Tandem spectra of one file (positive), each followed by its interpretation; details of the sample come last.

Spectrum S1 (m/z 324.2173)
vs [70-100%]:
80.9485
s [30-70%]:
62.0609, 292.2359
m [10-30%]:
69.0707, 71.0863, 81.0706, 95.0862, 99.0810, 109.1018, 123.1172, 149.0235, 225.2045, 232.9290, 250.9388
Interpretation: Best ion formula, uncertain: C18H30NO4+. This scan alone may not settle the call. Retention time: 214 s.

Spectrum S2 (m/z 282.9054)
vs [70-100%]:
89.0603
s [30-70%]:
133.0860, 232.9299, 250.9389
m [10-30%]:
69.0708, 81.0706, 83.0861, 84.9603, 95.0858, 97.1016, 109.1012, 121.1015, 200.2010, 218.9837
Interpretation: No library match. Formula: undetermined. By mass alone: 81.0706 C6H9+, 69.0708 C5H9+. Retention time: 214 s.

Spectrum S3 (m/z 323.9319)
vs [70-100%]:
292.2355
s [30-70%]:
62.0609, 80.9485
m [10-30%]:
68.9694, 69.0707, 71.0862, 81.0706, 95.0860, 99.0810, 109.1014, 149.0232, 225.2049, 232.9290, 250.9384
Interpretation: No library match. Formula: undetermined. By mass alone: 109.1014 C8H13+, 99.0810 C6H11O+, 95.0860 C7H11+, 81.0706 C6H9+, 71.0862 C5H11+, 69.0707 C5H9+, 62.0609 C2H8NO+. Retention time: 214 s.

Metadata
Organism or sample type: Mus musculus
MS platform: Q Exactive Plus
Material: cells
Treatment: imidacloprid
Strain: Neuro-2a
Title: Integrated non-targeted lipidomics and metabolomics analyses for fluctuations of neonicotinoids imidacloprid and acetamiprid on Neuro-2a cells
